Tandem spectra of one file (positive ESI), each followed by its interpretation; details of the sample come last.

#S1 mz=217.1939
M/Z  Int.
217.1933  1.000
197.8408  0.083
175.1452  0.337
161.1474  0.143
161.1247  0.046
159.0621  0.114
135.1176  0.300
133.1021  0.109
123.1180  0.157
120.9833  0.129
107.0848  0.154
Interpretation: Ion formula probably C16H25+. A better scan would help confirm this. Eluted at 434 s.

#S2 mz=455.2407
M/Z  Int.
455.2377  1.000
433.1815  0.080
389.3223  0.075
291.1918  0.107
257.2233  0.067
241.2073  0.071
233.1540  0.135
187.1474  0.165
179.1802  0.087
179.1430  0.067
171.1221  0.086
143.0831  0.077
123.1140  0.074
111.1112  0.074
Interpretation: Ion formula probably C25H36NaO6+. A better scan would help confirm this. Eluted at 335 s.
Fragment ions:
m/z 179.1430 C12H19O+
m/z 187.1474 C14H19+
m/z 233.1540 C15H21O2+
m/z 291.1918 C16H28NaO3+
m/z 455.2377 C25H36NaO6+ precursor

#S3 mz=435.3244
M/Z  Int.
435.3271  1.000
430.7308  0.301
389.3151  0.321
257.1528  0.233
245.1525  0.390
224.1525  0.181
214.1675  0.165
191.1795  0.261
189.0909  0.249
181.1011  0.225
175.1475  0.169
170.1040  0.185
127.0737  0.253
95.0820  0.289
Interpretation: Ion formula probably C30H43O2+. Eluted at 337 s.

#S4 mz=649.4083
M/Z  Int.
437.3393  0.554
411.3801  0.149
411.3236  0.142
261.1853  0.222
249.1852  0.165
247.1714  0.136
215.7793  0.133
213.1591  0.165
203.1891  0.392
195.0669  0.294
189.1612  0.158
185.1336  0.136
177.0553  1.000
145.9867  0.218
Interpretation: Ion formula probably C40H57O7+. Eluted at 409 s.

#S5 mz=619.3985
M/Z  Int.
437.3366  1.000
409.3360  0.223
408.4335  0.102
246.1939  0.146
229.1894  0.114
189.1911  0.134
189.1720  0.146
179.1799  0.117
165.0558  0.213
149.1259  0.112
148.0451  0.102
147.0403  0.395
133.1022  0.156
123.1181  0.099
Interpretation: Ion formula probably C39H55O6+. A better scan would help confirm this. Much of the strong signal is not assigned to this ion. Eluted at 402 s.

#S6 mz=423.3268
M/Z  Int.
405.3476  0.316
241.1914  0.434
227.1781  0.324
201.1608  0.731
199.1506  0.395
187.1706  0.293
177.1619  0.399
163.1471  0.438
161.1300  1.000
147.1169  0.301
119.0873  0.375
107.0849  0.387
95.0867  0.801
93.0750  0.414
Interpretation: Ion formula probably C29H43O2+. Eluted at 373 s.

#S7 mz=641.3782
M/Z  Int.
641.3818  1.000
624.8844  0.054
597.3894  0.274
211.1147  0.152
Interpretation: Ion formula probably C39H54NaO6+. This ion alone may not settle the call. Eluted at 403 s.
Fragment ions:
m/z 597.3894 C38H54NaO4+ loss of CO2
m/z 641.3818 C39H54NaO6+ precursor

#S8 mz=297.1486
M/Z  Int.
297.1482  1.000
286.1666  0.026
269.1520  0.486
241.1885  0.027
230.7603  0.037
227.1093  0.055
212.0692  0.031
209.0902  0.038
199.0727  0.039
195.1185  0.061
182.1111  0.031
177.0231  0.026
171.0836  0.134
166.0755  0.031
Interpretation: Ion formula probably C19H21O3+. A better scan would help confirm this. Eluted at 318 s.
Fragment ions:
m/z 269.1520 C18H21O2+ loss of CO
m/z 297.1482 C19H21O3+ precursor

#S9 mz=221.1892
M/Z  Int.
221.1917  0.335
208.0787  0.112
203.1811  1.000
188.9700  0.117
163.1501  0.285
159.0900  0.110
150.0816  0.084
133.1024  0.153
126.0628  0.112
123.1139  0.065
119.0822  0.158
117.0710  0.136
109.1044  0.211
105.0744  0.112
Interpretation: Composition C15H25O+; not identified further. Eluted at 374 s.

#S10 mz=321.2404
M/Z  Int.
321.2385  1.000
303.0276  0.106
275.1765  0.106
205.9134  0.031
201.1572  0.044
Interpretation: Ion formula probably C18H34NaO3+. This ion alone may not settle the call. Eluted at 399 s.

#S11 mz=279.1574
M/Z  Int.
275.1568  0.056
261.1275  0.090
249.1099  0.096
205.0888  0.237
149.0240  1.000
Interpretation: Ion formula probably C16H23O4+. A better scan would help confirm this. Eluted at 372 s.

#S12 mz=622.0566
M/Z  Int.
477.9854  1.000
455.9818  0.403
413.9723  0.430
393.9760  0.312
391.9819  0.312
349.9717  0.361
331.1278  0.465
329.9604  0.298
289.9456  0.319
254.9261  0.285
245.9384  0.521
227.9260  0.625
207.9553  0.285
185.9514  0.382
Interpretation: Reads as inorganic or metal-containing ion. Eluted at 303 s.

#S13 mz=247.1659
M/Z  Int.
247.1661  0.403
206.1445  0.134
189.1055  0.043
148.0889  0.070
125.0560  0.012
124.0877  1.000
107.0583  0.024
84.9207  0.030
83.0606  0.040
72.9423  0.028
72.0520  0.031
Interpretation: Ion formula probably C12H19N6+. A better scan would help confirm this. Eluted at 565 s.

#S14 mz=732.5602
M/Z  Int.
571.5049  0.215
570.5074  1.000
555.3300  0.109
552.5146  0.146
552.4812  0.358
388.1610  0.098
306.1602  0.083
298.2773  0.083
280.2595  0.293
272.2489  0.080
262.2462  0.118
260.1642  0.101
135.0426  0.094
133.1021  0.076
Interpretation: Likely the lipid HexCer 34:1;O4 (C40H77NO10, [M+H]+). Eluted at 491 s.
Fragment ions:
m/z 260.1642 C16H22NO2+
m/z 552.5146 C38H66NO+
m/z 570.5074 C34H68NO5+
m/z 571.5049 C38H67O3+

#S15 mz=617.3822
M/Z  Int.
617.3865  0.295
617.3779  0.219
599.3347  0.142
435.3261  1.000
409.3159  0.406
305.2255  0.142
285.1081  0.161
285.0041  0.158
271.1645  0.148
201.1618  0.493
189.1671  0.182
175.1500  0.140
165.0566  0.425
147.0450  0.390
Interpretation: Ion formula probably C39H53O6+. A better scan would help confirm this. Eluted at 393 s.

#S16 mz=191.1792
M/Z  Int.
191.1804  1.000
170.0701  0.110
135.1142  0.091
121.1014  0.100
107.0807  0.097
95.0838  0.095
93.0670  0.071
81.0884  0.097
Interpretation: Ion formula probably C14H23+. Eluted at 428 s.

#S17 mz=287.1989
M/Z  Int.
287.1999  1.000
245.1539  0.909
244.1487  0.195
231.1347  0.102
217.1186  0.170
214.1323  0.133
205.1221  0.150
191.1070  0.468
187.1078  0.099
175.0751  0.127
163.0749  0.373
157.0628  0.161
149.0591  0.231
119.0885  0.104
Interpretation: Composition C19H27O2+; not identified further. A better scan would help confirm this. Eluted at 412 s.
Fragment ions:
m/z 149.0591 C9H9O2+
m/z 163.0749 C10H11O2+
m/z 175.0751 C11H11O2+
m/z 191.1070 C12H15O2+ loss of C7H12
m/z 205.1221 C13H17O2+ loss of C6H10
m/z 245.1539 C16H21O2+ loss of C3H6
m/z 287.1999 C19H27O2+ precursor

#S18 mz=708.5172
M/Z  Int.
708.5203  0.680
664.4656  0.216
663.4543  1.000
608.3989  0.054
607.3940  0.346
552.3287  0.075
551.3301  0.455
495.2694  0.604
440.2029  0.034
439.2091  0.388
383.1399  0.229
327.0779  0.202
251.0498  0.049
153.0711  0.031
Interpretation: Tentative formulas, best first: C37H75NO9P+ (83% of fragment height). If right, neutral C37H74NO9P, [M+H]+. Under C37H75NO9P+: fragment formulas: 663.4543 C35H68O9P+, 607.3940 C31H60O9P+, 552.3287 C26H51NO9P+, 551.3301 C27H52O9P+, 495.2694 C23H44O9P+, 439.2091 C19H36O9P+. Eluted at 608 s.

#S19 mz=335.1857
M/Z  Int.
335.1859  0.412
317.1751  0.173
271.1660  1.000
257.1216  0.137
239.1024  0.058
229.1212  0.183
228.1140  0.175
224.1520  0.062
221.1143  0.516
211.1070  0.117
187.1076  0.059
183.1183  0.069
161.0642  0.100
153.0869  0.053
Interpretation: Ion formula probably C19H27O5+. Much of the strong signal is not assigned to this ion. Eluted at 325 s.

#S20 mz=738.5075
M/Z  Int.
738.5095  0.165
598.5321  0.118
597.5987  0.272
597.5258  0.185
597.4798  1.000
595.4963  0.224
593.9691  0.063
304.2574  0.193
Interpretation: Ion formula probably C41H73NO8P+. Likely class: Glycerophospholipids. Eluted at 523 s.
Fragment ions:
m/z 597.5258 C40H69O3+
m/z 738.5095 C41H73NO8P+ precursor

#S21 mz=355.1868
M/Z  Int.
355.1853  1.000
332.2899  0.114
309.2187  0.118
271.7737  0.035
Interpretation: Ion formula probably C20H28NaO4+. Eluted at 356 s.

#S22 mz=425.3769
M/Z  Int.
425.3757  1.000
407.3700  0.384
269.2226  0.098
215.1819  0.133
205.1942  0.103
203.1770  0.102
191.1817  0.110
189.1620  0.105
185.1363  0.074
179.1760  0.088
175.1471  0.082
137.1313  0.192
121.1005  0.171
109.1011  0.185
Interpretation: Composition C30H49O+; not identified further. Eluted at 431 s.

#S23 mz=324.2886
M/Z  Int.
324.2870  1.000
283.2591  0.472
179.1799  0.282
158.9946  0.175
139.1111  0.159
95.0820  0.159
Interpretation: Ion formula probably C20H38NO2+. Eluted at 387 s.

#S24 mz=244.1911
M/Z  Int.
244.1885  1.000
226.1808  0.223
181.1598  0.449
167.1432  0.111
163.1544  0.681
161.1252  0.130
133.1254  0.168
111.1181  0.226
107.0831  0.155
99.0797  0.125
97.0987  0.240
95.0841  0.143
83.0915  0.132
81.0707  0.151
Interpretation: Composition C13H26NO3+; not identified further. Eluted at 456 s.

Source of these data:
Organism or sample type: Rosmarinus officinalis
Acquired on: Maxis II qTOF
Setting: plant zone 1
Method: Maxis II qTOF
Material: stem
Project: Rosmarinus officinalis - Rosemary plant - 3D molecular cartography
Tags: Rosmary, 3d molecular cartography
